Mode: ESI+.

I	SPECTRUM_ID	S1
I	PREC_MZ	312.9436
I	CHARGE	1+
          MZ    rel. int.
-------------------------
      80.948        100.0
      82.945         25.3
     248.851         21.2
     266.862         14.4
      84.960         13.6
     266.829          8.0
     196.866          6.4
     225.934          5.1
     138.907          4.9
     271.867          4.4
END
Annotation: Likely inorganic or metal-containing ion. RT 0.6 min.

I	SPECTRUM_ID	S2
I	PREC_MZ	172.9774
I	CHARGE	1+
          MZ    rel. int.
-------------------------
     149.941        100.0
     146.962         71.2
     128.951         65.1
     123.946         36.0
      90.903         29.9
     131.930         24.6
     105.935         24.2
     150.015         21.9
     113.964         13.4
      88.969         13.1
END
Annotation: Likely inorganic or metal-containing ion. RT 0.8 min.

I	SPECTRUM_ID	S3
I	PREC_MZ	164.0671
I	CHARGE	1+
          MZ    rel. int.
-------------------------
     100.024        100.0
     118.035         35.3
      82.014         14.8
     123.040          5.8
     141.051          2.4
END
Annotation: Probably not a sample metabolite as such: magnesium adduct ion, MgC6H10N3O+. RT 0.6 min.

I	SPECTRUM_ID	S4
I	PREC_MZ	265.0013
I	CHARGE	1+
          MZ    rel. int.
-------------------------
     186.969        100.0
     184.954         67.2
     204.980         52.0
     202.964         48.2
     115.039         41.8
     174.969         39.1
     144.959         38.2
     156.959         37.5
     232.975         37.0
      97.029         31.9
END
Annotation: Likely inorganic or metal-containing ion. RT 0.9 min.

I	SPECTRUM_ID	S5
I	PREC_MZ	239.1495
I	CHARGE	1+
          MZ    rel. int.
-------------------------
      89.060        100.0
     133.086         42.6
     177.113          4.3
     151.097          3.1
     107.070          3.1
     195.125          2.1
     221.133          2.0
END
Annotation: Tentatively pentaethylene glycol, OCCOCCOCCOCCOCCO (C10H22O6, [M+H]+). Class: Organooxygen compounds. RT 0.7 min.
Peak formulas, by exact mass: 89.060 C4H9O2+ | 177.113 C8H17O4+ (loss of C2H6O2)
Candidates for C10H22O6 [M+H]+, with the chance of each: pentaethylene glycol, OCCOCCOCCOCCOCCO, p=70% | something else, p=30%

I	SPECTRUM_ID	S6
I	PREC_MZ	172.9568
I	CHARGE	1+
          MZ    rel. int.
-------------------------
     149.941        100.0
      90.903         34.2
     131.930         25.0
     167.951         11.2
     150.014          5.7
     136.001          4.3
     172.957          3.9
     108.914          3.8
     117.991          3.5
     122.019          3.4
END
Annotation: Likely inorganic or metal-containing ion. RT 0.7 min.

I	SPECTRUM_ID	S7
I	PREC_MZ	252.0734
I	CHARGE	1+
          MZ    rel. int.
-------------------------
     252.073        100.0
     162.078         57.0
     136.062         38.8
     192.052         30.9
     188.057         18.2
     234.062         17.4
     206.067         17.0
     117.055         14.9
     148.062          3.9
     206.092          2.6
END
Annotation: Tentatively 2-(9H-purin-6-ylamino)butanedioic acid, O=C(O)CC(Nc1ncnc2[nH]cnc12)C(=O)O (C9H9N5O4, [M+H]+). RT 0.9 min.
Peak formulas, by exact mass: 136.062 C5H6N5+ | 148.062 C6H6N5+ | 162.078 C7H8N5+ (loss of C2H2O4) | 188.057 C8H6N5O+ (loss of CH2O2 + H2O) | 192.052 C7H6N5O2+ (loss of C2H4O2) | 206.067 C8H8N5O2+ (loss of CH2O2) | 234.062 C9H8N5O3+ (loss of H2O) | 252.073 C9H10N5O4+ precursor
Candidates for C9H9N5O4 [M+H]+, with the chance of each: 2-(9H-purin-6-ylamino)butanedioic acid, O=C(O)CC(Nc1ncnc2[nH]cnc12)C(=O)O, p=69% | something else, p=31%

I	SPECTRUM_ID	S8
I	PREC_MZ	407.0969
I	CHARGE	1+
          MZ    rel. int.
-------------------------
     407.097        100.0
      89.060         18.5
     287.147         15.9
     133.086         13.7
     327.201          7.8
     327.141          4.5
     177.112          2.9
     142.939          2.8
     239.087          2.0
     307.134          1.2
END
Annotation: Precursor loses SO3 to 327.141. Fragments with one fitting formula: 89.060 C4H9O2+. No formula scored well. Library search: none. RT 0.7 min.

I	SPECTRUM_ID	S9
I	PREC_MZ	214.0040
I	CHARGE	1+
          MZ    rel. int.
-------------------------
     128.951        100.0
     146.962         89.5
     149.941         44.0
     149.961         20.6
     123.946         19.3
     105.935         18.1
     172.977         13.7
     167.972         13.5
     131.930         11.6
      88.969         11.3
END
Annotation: Likely inorganic or metal-containing ion. RT 0.8 min.

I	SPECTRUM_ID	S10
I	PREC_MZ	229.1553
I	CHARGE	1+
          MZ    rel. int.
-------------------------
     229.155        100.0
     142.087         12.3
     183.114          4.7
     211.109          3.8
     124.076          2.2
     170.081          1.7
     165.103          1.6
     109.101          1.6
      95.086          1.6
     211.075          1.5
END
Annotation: Ion formula probably C11H21N2O3+. RT 1.0 min.
Peak formulas, by exact mass: 95.086 C7H11+ | 109.101 C8H13+ | 124.076 C7H10NO+ | 142.087 C7H12NO2+ (loss of C4H9NO) | 165.103 C9H13N2O+ (loss of C2H8O2) | 170.081 C8H12NO3+ (loss of C3H9N) | 183.114 C9H15N2O2+ (loss of C2H6O) | 229.155 C11H21N2O3+ precursor

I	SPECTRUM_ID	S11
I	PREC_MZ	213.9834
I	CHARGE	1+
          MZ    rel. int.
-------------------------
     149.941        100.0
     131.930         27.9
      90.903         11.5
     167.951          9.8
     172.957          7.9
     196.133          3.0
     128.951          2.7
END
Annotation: Likely inorganic or metal-containing ion. RT 0.6 min.

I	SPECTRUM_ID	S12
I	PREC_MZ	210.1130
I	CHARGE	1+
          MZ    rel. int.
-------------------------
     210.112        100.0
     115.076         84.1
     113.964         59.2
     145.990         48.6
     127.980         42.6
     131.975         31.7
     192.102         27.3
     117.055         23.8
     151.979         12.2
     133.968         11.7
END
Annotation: Likely formula C11H15NO3 ([M+H]+, ion C11H16NO3+). RT 0.7 min.

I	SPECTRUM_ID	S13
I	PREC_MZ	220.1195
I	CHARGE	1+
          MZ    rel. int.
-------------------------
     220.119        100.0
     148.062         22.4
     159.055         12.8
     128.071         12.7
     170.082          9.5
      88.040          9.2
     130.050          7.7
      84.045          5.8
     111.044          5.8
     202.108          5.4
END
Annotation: Ion formula C9H18NO5+; adduct and structure open. RT 0.9 min.
Peak formulas, by exact mass: 84.045 C4H6NO+ | 88.040 C3H6NO2+ | 111.044 C6H7O2+ | 128.071 C6H10NO2+ (loss of C3H8O3) | 130.050 C5H8NO3+ (loss of C4H10O2) | 170.082 C8H12NO3+ (loss of CH6O2) | 202.108 C9H16NO4+ (loss of H2O) | 220.119 C9H18NO5+ precursor

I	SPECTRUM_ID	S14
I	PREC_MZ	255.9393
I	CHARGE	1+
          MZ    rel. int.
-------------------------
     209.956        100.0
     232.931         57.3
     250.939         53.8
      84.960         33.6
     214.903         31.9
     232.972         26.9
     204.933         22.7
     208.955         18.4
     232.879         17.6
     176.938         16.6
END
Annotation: Likely inorganic or metal-containing ion. RT 0.6 min.

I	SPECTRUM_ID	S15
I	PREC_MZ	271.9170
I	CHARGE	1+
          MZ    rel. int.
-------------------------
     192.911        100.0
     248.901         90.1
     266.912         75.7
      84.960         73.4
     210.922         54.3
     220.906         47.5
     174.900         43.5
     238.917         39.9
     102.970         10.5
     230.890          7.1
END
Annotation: Likely inorganic or metal-containing ion. RT 0.6 min.

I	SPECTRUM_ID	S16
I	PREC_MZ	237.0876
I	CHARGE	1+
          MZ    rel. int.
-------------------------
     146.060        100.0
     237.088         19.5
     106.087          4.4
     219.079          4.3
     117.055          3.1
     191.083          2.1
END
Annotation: Ion formula C11H13N2O4+; adduct and structure open. This scan alone may not settle the call. RT 1.0 min.
Peak formulas, by exact mass: 146.060 C9H8NO+ (loss of C2H5NO3) | 237.088 C11H13N2O4+ precursor
Candidates for C11H12N2O4 [M+H]+, with the chance of each: 3-(3-hydroxy-2-oxo-2,3-dihydro-1H-indol-3-yl)-alanine, NC(CC1(O)C(=O)Nc2ccccc21)C(=O)O, p=31% | O=C(O)C(Cc1c[nH]c2ccc(O)cc12)NO, p=5% | Formylkynurenine, NC(CC(=O)c1ccccc1NC=O)C(=O)O, p=4% | something else, p=60%

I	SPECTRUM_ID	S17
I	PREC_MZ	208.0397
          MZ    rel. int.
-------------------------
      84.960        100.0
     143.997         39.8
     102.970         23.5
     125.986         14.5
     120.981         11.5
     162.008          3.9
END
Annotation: Probably not a sample metabolite as such: calcium adduct ion, CaC7H10N3O2+. RT 0.6 min.

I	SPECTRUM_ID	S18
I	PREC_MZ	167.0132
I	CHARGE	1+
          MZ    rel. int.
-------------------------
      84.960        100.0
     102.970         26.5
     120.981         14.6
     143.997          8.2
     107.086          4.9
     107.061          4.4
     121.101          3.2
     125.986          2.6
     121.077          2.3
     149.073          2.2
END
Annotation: Likely inorganic or metal-containing ion. RT 0.9 min.

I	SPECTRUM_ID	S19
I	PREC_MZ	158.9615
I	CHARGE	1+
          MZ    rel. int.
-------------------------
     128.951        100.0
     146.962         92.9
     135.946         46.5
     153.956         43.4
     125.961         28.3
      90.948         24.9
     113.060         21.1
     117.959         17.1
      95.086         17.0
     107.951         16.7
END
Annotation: Likely inorganic or metal-containing ion. RT 0.5 min.

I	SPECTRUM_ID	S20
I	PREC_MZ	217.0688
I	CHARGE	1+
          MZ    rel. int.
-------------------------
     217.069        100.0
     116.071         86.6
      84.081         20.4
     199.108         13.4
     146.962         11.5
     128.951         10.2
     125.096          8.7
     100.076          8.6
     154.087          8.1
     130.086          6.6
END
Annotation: No formula scored well. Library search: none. RT 0.9 min.

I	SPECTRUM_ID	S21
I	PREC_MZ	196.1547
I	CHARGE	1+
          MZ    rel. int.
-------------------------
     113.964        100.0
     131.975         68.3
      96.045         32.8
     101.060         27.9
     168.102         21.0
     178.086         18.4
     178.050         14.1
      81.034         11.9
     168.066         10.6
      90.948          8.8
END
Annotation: Ion formula C8H22NO4+; adduct and structure open. This ion alone may not settle the call. Much of the strong signal is not assigned to this ion. RT 1.1 min.

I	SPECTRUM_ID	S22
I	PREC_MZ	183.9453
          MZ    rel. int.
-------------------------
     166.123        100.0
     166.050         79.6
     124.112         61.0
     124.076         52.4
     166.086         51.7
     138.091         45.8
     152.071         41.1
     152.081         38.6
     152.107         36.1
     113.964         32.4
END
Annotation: No formula scored well. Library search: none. RT 0.7 min.

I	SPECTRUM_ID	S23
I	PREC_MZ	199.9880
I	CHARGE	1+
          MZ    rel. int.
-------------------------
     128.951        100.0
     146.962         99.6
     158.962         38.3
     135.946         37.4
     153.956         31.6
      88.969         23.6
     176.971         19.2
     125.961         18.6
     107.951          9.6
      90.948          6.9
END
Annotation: Likely inorganic or metal-containing ion. RT 0.5 min.

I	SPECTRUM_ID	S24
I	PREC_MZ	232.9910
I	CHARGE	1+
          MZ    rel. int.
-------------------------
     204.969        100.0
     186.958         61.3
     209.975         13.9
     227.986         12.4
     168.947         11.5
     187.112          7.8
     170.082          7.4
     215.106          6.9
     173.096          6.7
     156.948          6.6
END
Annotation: Likely inorganic or metal-containing ion. RT 0.8 min.

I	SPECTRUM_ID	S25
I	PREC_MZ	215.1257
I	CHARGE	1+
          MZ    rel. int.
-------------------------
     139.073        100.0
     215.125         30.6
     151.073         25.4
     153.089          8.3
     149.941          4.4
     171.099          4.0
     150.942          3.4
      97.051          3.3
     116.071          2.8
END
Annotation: Tentatively 2-N,4-N-bis(methoxymethyl)-1,3,5-triazine-2,4,6-triamine, COCNc1nc(N)nc(NCOC)n1 or a related isomer (C7H14N6O2, [M+H]+). RT 0.7 min.
Candidates for C7H14N6O2 [M+H]+, with the chance of each: 2-N,2-N-bis(methoxymethyl)-1,3,5-triazine-2,4,6-triamine, COCN(COC)c1nc(N)nc(N)n1, p=30% | 2-N,4-N-bis(methoxymethyl)-1,3,5-triazine-2,4,6-triamine, COCNc1nc(N)nc(NCOC)n1, p=30% | something else, p=40%

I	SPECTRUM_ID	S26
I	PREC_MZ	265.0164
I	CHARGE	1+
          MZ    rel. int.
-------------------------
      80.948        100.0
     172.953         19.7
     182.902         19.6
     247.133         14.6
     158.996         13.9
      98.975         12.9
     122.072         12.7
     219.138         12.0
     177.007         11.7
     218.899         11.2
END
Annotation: Likely inorganic or metal-containing ion. This scan alone may not settle the call. RT 0.6 min.

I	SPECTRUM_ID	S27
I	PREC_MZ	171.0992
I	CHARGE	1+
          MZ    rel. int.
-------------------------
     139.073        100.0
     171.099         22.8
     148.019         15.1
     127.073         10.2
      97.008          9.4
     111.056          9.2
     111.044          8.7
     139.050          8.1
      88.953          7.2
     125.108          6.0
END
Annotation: Tentatively 2-N-(methoxymethyl)-1,3,5-triazine-2,4,6-triamine, COCNc1nc(N)nc(N)n1 or a related isomer (C5H10N6O, [M+H]+). RT 0.9 min.
Candidates for C5H10N6O [M+H]+, with the chance of each: 2-N-(methoxymethyl)-1,3,5-triazine-2,4,6-triamine, COCNc1nc(N)nc(N)n1, p=37% | something else, p=63%

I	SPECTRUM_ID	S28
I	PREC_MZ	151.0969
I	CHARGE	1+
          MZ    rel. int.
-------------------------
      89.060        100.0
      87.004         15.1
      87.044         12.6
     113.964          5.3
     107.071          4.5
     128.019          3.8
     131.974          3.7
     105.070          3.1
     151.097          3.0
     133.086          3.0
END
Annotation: Likely Triethylene glycol, OCCOCCOCCO (C6H14O4, [M+H]+). RT 1.0 min.
Peak formulas, by exact mass: 87.044 C4H7O2+ (loss of C2H8O2) | 89.060 C4H9O2+ (*CCOCCO) | 107.071 C4H11O3+ (loss of C2H4O) | 151.097 C6H15O4+ precursor
Candidates for C6H14O4 [M+H]+, with the chance of each: Triethylene glycol, OCCOCCOCCO, p=77% | something else, p=23%

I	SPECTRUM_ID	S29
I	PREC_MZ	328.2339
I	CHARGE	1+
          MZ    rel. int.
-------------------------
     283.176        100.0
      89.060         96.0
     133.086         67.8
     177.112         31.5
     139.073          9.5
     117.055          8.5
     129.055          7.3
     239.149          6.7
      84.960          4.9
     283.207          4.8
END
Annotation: Tentatively CCOCCOCCOCCOCCOCCOCCO (C14H30O7, [M+NH4]+). Class: Organooxygen compounds. RT 0.8 min.
Peak formulas, by exact mass: 89.060 C4H9O2+ | 117.055 C5H9O3+ | 129.055 C6H9O3+ | 177.112 C8H17O4+ | 239.149 C10H23O6+ (loss of C4H11NO) | 283.176 C12H27O7+ (loss of C2H7N)
Candidates for C14H30O7 [M+NH4]+, with the chance of each: CCOCCOCCOCCOCCOCCOCCO, p=61% | something else, p=39%

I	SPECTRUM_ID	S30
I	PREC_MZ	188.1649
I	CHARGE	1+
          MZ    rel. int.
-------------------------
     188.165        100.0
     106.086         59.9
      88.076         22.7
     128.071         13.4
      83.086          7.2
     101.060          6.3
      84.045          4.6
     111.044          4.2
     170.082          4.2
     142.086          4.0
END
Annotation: Tentatively Cyclohexyldiethanolamine, OCCN(CCO)C1CCCCC1 (C10H21NO2, [M+H]+). RT 0.7 min.
Peak formulas, by exact mass: 83.086 C6H11+ | 84.045 C4H6NO+ | 88.076 C4H10NO+ | 101.060 C5H9O2+ (loss of C5H13N) | 106.086 C4H12NO2+ (loss of C6H10) | 188.165 C10H22NO2+ precursor
Candidates for C10H21NO2 [M+H]+, with the chance of each: Cyclohexyldiethanolamine, OCCN(CCO)C1CCCCC1, p=67% | something else, p=33%

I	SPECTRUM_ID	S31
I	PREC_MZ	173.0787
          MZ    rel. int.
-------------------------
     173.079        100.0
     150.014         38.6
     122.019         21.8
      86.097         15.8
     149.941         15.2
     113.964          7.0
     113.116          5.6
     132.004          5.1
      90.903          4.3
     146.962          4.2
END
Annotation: No formula scored well. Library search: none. RT 1.0 min.

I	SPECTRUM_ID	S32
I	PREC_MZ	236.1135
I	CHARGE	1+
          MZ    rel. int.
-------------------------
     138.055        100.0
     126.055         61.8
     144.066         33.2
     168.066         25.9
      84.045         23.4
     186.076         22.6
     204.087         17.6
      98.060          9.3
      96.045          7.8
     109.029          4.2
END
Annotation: Likely Methyl 2-acetamido-2-deoxy-glucopyranoside, COC1OC(CO)C(O)C(O)C1NC(C)=O or a close isomer (C9H17NO6, [M+H]+). RT 0.9 min.
Peak formulas, by exact mass: 84.045 C4H6NO+ | 96.045 C5H6NO+ | 98.060 C5H8NO+ | 109.029 C6H5O2+ | 126.055 C6H8NO2+ | 138.055 C7H8NO2+ (loss of C2H10O4) | 144.066 C6H10NO3+ (loss of C3H8O3) | 168.066 C8H10NO3+ (loss of CH8O3) | 186.076 C8H12NO4+ (loss of CH6O2) | 204.087 C8H14NO5+ (loss of CH4O)

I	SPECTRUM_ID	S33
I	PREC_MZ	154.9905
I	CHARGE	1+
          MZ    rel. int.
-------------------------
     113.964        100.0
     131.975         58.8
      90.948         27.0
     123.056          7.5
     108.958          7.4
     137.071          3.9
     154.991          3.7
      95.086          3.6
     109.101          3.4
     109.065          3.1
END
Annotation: Probably not a sample metabolite as such: iron adduct ion, FeC4H7N2O+. RT 1.0 min.

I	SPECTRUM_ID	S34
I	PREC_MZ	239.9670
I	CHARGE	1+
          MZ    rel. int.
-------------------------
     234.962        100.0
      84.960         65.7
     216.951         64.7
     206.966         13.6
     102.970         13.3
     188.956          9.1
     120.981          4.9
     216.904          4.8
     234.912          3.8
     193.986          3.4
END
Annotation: Likely inorganic or metal-containing ion. RT 0.6 min.

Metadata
Source given for the study: environmental samples
Acquired on: Q Exactive
Preparation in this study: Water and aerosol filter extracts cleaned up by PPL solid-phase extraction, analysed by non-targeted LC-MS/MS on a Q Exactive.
Material: coastal water dissolved organic matter (PPL extract)
Data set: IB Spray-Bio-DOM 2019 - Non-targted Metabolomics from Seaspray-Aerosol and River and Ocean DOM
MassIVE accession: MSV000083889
